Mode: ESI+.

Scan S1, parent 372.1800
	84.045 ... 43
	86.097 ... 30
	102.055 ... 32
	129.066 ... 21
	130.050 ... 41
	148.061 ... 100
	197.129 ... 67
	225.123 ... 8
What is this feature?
Fragments with one fitting formula: 130.050 C5H8NO3+, 129.066 C5H9N2O2+, 102.055 C4H8NO2+, 86.097 C5H12N+, 84.045 C4H6NO+. Eluted at 5.2 min.

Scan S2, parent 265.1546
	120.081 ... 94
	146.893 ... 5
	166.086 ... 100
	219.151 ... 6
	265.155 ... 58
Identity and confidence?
[M+H]+ of C14H20N2O3; a weak lead is Valylphenylalanine, CC(C)C(N)C(=O)NC(Cc1ccccc1)C(=O)O or something close to it. Eluted at 5.2 min.
Ranked candidates for C14H20N2O3 [M+H]+: 2-(5-aminopentanoylamino)-3-phenylpropanoic acid, NCCCCC(=O)NC(Cc1ccccc1)C(=O)O (14%) | Valylphenylalanine, CC(C)C(N)C(=O)NC(Cc1ccccc1)C(=O)O (8%) | 2-(butan-2-ylcarbamoylamino)-3-phenylpropanoic acid, CCC(C)NC(=O)NC(Cc1ccccc1)C(=O)O (8%) | other (70%)
Fragment ions: 120.081: C8H10N+ | 166.086: C9H12NO2+ (C5H9NO lost) | 219.151: C13H19N2O+ (CH2O2 lost) | 265.155: C14H21N2O3+ precursor

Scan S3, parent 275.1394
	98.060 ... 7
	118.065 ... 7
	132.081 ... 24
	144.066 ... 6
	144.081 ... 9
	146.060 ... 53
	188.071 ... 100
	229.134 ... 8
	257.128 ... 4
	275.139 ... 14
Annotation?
[M+H]+ of C15H18N2O3; a weak lead is 3-(1H-indol-3-yl)-2-(2-methylpropanamido)propanoic acid, CC(C)C(=O)NC(Cc1c[nH]c2ccccc12)C(=O)O or something close to it. Eluted at 5.2 min.
Fragment ions: 98.060: C5H8NO+ | 118.065: C8H8N+ | 132.081: C9H10N+ | 144.066: C6H10NO3+ | 144.081: C10H10N+ | 146.060: C9H8NO+ | 188.071: C11H10NO2+ (C4H9NO lost) | 229.134: C14H17N2O+ (CH2O2 lost) | 257.128: C15H17N2O2+ (H2O lost) | 275.139: C15H19N2O3+ precursor

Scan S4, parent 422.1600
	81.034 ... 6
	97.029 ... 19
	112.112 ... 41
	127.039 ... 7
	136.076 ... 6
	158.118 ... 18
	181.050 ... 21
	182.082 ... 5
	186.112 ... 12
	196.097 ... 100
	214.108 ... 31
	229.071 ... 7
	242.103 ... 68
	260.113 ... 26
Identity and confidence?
Formula candidates: C24H24NO6+ 0.51. Assuming C24H24NO6+: fragments: 242.103 C11H16NO5+, 229.071 C10H13O6+, 214.108 C10H16NO4+, 196.097 C10H14NO3+, 186.112 C9H16NO3+, 182.082 C9H12NO3+, 181.050 C9H9O4+, 158.118 C8H16NO2+, 136.076 C8H10NO+, 127.039 C6H7O3+, 112.112 C7H14N+, 97.029 C5H5O2+, 81.034 C5H5O+. Eluted at 5.2 min.

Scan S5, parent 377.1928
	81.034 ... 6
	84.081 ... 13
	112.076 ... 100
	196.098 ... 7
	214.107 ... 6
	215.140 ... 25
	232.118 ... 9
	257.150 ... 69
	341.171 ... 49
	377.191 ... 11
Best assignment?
C16H29N2O8+; most likely C16H28N2O8 as [M+H]+. No structure assigned. Eluted at 5.3 min.
Fragment ions: 81.034: C5H5O+ | 84.081: C5H10N+ | 112.076: C6H10NO+ | 196.098: C10H14NO3+ | 214.107: C10H16NO4+ | 215.140: C10H19N2O3+ | 232.118: C10H18NO5+ | 257.150: C12H21N2O4+ | 341.171: C16H25N2O6+ (2 H2O lost) | 377.191: C16H29N2O8+ precursor

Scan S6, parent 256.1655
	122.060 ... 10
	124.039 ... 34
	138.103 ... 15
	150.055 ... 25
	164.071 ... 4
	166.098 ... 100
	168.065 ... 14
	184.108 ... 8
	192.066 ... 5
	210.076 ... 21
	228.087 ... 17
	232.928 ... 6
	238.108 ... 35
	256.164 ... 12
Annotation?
Ion formula probably C12H22N3O3+. Eluted at 5.3 min.
Fragment ions: 122.060: C7H8NO+ | 124.039: C6H6NO2+ | 138.103: C7H12N3+ | 164.071: C9H10NO2+ (C3H12N2O lost) | 166.098: C8H12N3O+ (C4H10O2 lost) | 168.065: C8H10NO3+ (C4H12N2 lost) | 184.108: C8H14N3O2+ (C4H8O lost) | 256.164: C12H22N3O3+ precursor

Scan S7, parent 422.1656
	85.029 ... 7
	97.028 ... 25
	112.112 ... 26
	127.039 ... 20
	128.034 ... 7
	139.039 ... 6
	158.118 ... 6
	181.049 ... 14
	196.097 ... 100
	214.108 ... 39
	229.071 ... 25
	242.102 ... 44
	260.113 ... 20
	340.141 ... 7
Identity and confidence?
Composition C17H28NO11+; not identified further. This scan alone may not settle the call. Eluted at 5.3 min.
Fragment ions: 85.029: C4H5O2+ | 97.028: C5H5O2+ | 112.112: C7H14N+ | 127.039: C6H7O3+ | 128.034: C5H6NO3+ | 139.039: C7H7O3+ | 158.118: C8H16NO2+ | 181.049: C9H9O4+ | 196.097: C10H14NO3+ | 214.108: C10H16NO4+ | 229.071: C10H13O6+ | 242.102: C11H16NO5+ | 260.113: C11H18NO6+ | 340.141: C16H22NO7+ (CH6O4 lost)

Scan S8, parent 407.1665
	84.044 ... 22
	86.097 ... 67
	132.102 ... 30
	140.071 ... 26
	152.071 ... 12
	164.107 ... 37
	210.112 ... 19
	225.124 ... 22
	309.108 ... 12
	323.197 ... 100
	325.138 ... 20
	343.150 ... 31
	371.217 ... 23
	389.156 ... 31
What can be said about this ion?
Losses from the precursor: H2O to 389.156, CH2O2 + H2O to 343.150. Fragments with one fitting formula: 86.097 C5H12N+, 84.044 C4H6NO+. Eluted at 5.4 min.

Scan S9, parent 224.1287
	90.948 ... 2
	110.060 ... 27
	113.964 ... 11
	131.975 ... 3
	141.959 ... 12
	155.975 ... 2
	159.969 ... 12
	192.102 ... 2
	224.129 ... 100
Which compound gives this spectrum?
Composition C12H18NO3+; not identified further. Eluted at 5.4 min.

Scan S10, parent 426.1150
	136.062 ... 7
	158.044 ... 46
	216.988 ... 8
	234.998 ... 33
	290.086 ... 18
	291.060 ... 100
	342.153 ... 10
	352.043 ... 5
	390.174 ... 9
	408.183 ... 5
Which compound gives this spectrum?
Composition C14H22N5NaO7P+; not identified further. Eluted at 5.4 min.

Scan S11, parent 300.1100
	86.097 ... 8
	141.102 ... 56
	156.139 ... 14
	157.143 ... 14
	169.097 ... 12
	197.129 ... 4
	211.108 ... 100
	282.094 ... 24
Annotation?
Fragments with one fitting formula: 156.139 C9H18NO+, 86.097 C5H12N+. Eluted at 5.4 min.

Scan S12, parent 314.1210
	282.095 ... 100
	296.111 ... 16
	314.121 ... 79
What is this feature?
Ion formula probably C12H21NNaO7+. This ion alone may not settle the call. Eluted at 5.4 min.
Fragment ions: 282.095: C11H17NNaO6+ (CH4O lost) | 296.111: C12H19NNaO6+ (H2O lost) | 314.121: C12H21NNaO7+ precursor

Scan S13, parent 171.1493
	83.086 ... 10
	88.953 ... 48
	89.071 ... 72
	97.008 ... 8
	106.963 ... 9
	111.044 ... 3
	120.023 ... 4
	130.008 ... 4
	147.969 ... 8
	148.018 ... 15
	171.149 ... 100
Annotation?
C9H19N2O+; most likely C9H18N2O as [M+H]+. No structure assigned. Eluted at 5.4 min.

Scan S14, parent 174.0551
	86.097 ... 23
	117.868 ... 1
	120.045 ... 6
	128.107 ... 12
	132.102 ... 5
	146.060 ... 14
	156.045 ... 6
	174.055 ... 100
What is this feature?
Composition C10H8NO2+; not identified further. This scan alone may not settle the call. Eluted at 5.5 min.

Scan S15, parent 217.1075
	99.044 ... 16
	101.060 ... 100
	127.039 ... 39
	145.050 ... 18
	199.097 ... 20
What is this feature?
Ion formula probably C10H17O5+. Eluted at 5.5 min.
Fragment ions: 99.044: C5H7O2+ | 101.060: C5H9O2+ | 127.039: C6H7O3+ (C4H10O2 lost) | 145.050: C6H9O4+ (C4H8O lost) | 199.097: C10H15O4+ (H2O lost)

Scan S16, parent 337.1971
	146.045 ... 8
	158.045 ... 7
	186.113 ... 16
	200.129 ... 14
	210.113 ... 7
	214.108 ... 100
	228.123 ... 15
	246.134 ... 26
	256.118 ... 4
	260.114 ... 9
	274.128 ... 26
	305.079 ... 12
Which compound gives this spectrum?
Ion formula probably C14H29N2O7+. Some main peaks are unassigned, so the spectrum may be mixed. Eluted at 5.5 min.

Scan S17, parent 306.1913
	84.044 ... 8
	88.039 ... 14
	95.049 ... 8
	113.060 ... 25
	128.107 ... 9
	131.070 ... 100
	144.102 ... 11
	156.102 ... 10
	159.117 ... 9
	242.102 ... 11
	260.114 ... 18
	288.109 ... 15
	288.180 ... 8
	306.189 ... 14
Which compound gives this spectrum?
C14H28NO6+; most likely C14H27NO6 as [M+H]+. No structure assigned. Eluted at 5.5 min.
Fragment ions: 84.044: C4H6NO+ | 88.039: C3H6NO2+ | 95.049: C6H7O+ | 113.060: C6H9O2+ | 128.107: C7H14NO+ | 131.070: C6H11O3+ | 144.102: C7H14NO2+ | 156.102: C8H14NO2+ | 159.117: C12H15+ | 288.180: C14H26NO5+ (H2O lost) | 306.189: C14H28NO6+ precursor

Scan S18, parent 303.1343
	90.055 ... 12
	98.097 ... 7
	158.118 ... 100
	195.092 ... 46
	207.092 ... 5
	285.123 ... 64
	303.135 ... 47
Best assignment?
Ion formula probably C16H19N2O4+. Eluted at 5.5 min.
Fragment ions: 90.055: C3H8NO2+ | 98.097: C6H12N+ | 195.092: C13H11N2+ | 207.092: C14H11N2+ (C2H8O4 lost) | 285.123: C16H17N2O3+ (H2O lost) | 303.135: C16H19N2O4+ precursor

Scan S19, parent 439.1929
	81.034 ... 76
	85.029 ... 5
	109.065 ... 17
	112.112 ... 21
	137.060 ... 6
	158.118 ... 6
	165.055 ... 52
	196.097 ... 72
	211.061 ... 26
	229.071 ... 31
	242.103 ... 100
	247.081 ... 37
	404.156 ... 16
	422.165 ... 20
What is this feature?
C17H31N2O11+; most likely C17H27NO11 as [M+NH4]+. No structure assigned. Eluted at 5.6 min.
Fragment ions: 81.034: C5H5O+ | 85.029: C4H5O2+ | 109.065: C7H9O+ | 112.112: C7H14N+ | 137.060: C8H9O2+ | 158.118: C8H16NO2+ | 165.055: C9H9O3+ | 196.097: C10H14NO3+ | 211.061: C10H11O5+ | 229.071: C10H13O6+ | 242.103: C11H16NO5+ | 247.081: C10H15O7+ | 404.156: C17H26NO10+ (H2O + NH3 lost) | 422.165: C17H28NO11+ (NH3 lost)

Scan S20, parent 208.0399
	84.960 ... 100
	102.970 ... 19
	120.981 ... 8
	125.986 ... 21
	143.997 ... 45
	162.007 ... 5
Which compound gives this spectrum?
Probably not a sample metabolite as such: calcium adduct ion, CaC7H10N3O2+. Eluted at 5.6 min.

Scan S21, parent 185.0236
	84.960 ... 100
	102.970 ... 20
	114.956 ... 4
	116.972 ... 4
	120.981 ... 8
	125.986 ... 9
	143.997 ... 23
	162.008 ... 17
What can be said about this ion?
Probably not a sample metabolite as such: calcium adduct ion, CaC5H9N2O3+. Eluted at 5.6 min.

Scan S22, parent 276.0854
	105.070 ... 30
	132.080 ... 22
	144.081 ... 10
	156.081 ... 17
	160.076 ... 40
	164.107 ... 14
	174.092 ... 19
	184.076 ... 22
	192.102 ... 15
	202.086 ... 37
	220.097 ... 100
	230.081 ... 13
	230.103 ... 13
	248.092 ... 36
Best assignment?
C14H14NO5+; most likely C14H13NO5 as [M+H]+. No structure assigned. Eluted at 5.6 min.
Fragment ions: 105.070: C8H9+ | 132.080: C9H10N+ | 144.081: C10H10N+ | 156.081: C11H10N+ | 160.076: C10H10NO+ | 174.092: C11H12NO+ | 184.076: C12H10NO+ (C2H4O4 lost) | 192.102: C11H14NO2+ (C3O3 lost) | 202.086: C12H12NO2+ (C2H2O3 lost) | 220.097: C12H14NO3+ (C2O2 lost) | 230.081: C13H12NO3+ (CH2O2 lost) | 248.092: C13H14NO4+ (CO lost)

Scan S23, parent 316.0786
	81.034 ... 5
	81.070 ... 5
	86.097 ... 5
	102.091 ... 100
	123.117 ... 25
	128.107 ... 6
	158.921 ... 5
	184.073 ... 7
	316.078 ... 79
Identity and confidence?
Composition C14H15NNaO6+; not identified further. This ion alone may not settle the call. Eluted at 5.6 min.

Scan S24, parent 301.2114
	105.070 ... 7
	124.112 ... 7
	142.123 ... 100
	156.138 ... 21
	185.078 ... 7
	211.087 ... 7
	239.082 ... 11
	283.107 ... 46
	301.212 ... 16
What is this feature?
C15H29N2O4+; most likely C15H28N2O4 as [M+H]+. No structure assigned. Class: Carboxylic acids and derivatives. Eluted at 5.6 min.
Fragment ions: 105.070: C8H9+ | 124.112: C8H14N+ | 142.123: C8H16NO+ | 156.138: C9H18NO+ | 301.212: C15H29N2O4+ precursor

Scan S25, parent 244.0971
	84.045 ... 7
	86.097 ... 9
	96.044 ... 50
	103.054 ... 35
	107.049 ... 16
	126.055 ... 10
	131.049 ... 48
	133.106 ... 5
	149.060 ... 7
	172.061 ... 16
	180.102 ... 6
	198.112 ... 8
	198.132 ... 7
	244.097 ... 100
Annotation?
Ion formula probably C14H14NO3+. Eluted at 5.7 min.
Ranked candidates for C14H14NO3 [M]+: 2-(3-hydroxypyridin-1-ium-1-yl)-3-phenylpropanoate, O=C(O)C(Cc1ccccc1)[n+]1cccc(O)c1 (30%) | other (70%)
Fragment ions: 84.045: C4H6NO+ | 96.044: C5H6NO+ | 103.054: C8H7+ | 107.049: C7H7O+ | 126.055: C6H8NO2+ | 131.049: C9H7O+ | 149.060: C9H9O2+ (C5H5NO lost) | 244.097: C14H14NO3+ precursor

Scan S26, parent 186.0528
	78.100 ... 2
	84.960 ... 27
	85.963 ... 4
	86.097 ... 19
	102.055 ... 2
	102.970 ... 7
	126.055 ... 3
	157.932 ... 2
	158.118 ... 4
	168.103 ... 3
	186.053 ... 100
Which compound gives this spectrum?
Ion formula probably C9H9NNaO2+. This ion alone may not settle the call. Eluted at 5.7 min.

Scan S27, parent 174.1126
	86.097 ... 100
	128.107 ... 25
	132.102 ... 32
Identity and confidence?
[M+H]+ of C8H15NO3; a weak lead is N-acetyl-l-leucine, CC(=O)NC(CC(C)C)C(=O)O or something close to it. Class: Carboxylic acids and derivatives. Eluted at 5.7 min.
Ranked candidates for C8H15NO3 [M+H]+: N-acetyl-l-leucine, CC(=O)NC(CC(C)C)C(=O)O (63%) | N-Acetyl-allo-isoleucine, CCC(C)C(NC(C)=O)C(=O)O (6%) | N-acetyl-d-norleucine, CCCCC(NC(C)=O)C(=O)O (6%) | other (25%)
Fragment ions: 86.097: C5H12N+ (C3H4O3 lost) | 128.107: C7H14NO+ (CH2O2 lost) | 132.102: C6H14NO2+ (C2H2O lost)

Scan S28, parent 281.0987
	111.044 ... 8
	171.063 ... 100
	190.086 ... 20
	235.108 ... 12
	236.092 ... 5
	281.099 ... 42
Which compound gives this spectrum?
Unknown. Eluted at 5.7 min.

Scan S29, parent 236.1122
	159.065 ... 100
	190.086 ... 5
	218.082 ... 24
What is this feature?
[M+NH4]+ of C9H14O6; best candidate, uncertain: triacetin, CC(=O)OCC(COC(C)=O)OC(C)=O. Eluted at 5.7 min.
Ranked candidates for C9H14O6 [M+NH4]+: triacetin, CC(=O)OCC(COC(C)=O)OC(C)=O (61%) | other (39%)
Fragment ions: 159.065: C7H11O4+ (C2H7NO2 lost)

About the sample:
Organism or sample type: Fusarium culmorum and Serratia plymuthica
Mass spectrometer: Q-Exactive
Preparation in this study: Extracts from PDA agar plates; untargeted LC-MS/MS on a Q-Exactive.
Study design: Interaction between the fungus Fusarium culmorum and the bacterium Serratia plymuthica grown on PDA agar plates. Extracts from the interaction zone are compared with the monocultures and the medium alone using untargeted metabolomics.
Treatment: co-culture interaction zone
Medium: PDA agar
Data set: Fusarium - Serratia Interaction
Repository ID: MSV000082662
